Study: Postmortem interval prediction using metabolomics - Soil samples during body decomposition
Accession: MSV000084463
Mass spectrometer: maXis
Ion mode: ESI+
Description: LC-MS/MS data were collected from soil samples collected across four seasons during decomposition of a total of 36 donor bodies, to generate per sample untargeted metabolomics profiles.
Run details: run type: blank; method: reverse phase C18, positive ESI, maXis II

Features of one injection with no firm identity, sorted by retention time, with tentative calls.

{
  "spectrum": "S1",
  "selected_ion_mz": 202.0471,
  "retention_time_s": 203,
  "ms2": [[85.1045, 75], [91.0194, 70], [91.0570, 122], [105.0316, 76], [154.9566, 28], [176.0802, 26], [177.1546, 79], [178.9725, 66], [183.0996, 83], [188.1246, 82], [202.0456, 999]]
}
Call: Tentative composition C9H9NNaO3+.

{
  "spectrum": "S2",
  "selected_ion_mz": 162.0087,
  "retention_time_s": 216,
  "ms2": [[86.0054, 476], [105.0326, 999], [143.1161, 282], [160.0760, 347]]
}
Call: Tentative composition C5H5N3NaS+. Another ion of the same compound would help confirm this.
Peaks:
86.0054 = C3H4NS+

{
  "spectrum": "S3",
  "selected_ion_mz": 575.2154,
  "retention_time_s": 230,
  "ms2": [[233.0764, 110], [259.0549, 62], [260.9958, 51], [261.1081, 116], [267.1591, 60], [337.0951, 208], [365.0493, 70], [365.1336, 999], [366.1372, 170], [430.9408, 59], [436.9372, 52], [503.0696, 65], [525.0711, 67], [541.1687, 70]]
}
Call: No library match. Tentative formulas, best first: C26H41O10P2+ (score 0.14, explains 77%).

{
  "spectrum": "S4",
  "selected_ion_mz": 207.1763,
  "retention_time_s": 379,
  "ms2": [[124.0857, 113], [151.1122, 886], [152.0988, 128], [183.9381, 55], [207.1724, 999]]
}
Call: Tentative composition C14H23O+. A better scan would help confirm this.
Peaks:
207.1724 = C14H23O+ (precursor)
151.1122 = C10H15O+
